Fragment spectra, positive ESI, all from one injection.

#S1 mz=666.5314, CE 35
> 10 % at m/z 631.4928 [C39H67O6+ (loss of H2O + NH3)] / 339.2885 [C21H39O3+] / 221.1370 / 177.1121 / 133.0857 / 89.0595 / 87.0438 [C4H7O2+].
≤ 10 % at m/z 450.0149 / 386.9009 / 327.3315 / 298.6753 / 293.2106 [C18H29O3+] / 275.1998 [C18H27O2+] / 204.8049 / 200.1768 / 199.1255 / 133.1009 / 124.0801 / 117.0907 [C6H13O2+] / 102.0674 / 85.1204 / 85.1011 [C6H13+].
Tentative composition C39H72NO7+. A better scan would help confirm this. The spectrum may be mixed. Elutes at 4.2 min.

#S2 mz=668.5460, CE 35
> 10 % at m/z 633.5071 [C39H69O6+ (loss of H2O + NH3)] / 615.4982 [C39H67O5+ (loss of 2 H2O + NH3)] / 533.4186 / 493.3890 [C30H53O5+] / 351.2531 [C21H35O4+] / 339.2896 [C21H39O3+] / 277.2155 [C18H29O2+] / 259.2058 [C18H27O+] / 177.1119 / 133.0857 / 121.1009 / 109.1009 [C8H13+] / 107.0855 [C8H11+] / 97.1011 [C7H13+] / 95.0854 [C7H11+] / 89.0595 / 87.0439 [C4H7O2+] / 85.1010 [C6H13+] / 81.0696 [C6H9+].
≤ 10 % at m/z 135.1165 / 93.0697 [C7H9+] / 83.0854 [C6H11+].
Likely formula C39H70O7 ([M+NH4]+, ion C39H74NO7+). A better scan would help confirm this. The spectrum may be mixed. Elutes at 4.2 min.

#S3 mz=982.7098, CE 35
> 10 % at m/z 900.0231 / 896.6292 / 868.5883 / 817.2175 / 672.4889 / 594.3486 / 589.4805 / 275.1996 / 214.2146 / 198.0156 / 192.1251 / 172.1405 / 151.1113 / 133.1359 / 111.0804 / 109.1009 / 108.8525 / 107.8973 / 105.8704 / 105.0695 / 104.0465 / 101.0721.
By mass alone: 151.1113 C10H15O+, 111.0804 C7H11O+, 109.1009 C8H13+, 105.0695 C8H9+. No formula scored well. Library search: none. Elutes at 4.2 min.

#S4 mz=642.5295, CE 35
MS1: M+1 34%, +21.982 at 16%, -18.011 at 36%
> 10 % at m/z 607.4932 [C37H67O6+ (loss of H2O + NH3)] / 589.4825 [C37H65O5+ (loss of 2 H2O + NH3)] / 507.4048 / 479.3735 / 467.3731 [C28H51O5+] / 351.2532 [C21H35O4+] / 313.2734 [C19H37O3+] / 285.2422 [C17H33O3+] / 277.2162 [C18H29O2+] / 259.2053 [C18H27O+] / 177.1119 / 133.0858 / 109.1010 [C8H13+] / 107.0853 [C8H11+] / 97.1010 [C7H13+] / 95.0854 [C7H11+] / 93.0698 [C7H9+] / 89.0595 / 87.0439 [C4H7O2+] / 85.1010 [C6H13+] / 83.0853 [C6H11+] / 81.0697 [C6H9+].
Tentative composition C37H72NO7+. Elutes at 4.2 min.

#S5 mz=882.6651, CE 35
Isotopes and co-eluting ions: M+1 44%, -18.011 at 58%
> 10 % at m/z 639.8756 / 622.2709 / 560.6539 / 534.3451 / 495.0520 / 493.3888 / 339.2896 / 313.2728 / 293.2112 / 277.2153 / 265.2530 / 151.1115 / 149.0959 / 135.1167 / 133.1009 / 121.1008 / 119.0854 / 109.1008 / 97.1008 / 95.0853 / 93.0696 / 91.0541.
By mass alone: 151.1115 C10H15O+, 149.0959 C10H13O+, 119.0854 C9H11+, 109.1008 C8H13+, 97.1008 C7H13+, 95.0853 C7H11+, 93.0696 C7H9+, 91.0541 C7H7+. No formula scored well. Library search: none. Elutes at 4.2 min.

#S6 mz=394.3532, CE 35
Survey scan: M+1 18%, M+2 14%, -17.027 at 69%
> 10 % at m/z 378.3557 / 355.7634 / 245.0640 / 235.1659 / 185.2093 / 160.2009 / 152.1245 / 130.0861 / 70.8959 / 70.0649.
By mass alone: 130.0861 C6H12NO2+, 70.0649 C4H8N+. No formula scored well. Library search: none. Elutes at 4.2 min.

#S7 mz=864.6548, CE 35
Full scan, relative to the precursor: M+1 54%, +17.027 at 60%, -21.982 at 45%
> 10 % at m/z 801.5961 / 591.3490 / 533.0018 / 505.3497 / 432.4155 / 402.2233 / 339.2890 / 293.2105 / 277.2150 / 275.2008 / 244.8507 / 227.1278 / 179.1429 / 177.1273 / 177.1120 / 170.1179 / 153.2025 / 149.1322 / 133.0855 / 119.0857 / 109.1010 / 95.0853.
By mass alone: 170.1179 C9H16NO2+, 149.1322 C11H17+, 119.0857 C9H11+, 109.1010 C8H13+, 95.0853 C7H11+. No formula scored well. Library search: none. Elutes at 4.2 min.

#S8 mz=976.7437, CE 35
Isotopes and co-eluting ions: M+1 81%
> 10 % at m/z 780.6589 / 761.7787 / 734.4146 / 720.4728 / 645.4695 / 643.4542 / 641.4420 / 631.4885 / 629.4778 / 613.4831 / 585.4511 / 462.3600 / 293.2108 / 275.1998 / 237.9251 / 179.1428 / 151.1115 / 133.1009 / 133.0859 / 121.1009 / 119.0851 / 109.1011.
By mass alone: 151.1115 C10H15O+, 119.0851 C9H11+, 109.1011 C8H13+. No formula scored well. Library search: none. Elutes at 4.2 min.

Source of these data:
Organism or sample type: Homo sapiens
Mass spectrometer: Obitrap ID-X Tribrid
Study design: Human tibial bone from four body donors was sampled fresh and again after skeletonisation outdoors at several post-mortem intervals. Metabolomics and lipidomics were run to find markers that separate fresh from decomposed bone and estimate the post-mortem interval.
Decomposition stage: Skeletonised
Material: tibial bone
Time: 872 days post-mortem
Method: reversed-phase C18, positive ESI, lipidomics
Clinical group: deceased body donor
Study: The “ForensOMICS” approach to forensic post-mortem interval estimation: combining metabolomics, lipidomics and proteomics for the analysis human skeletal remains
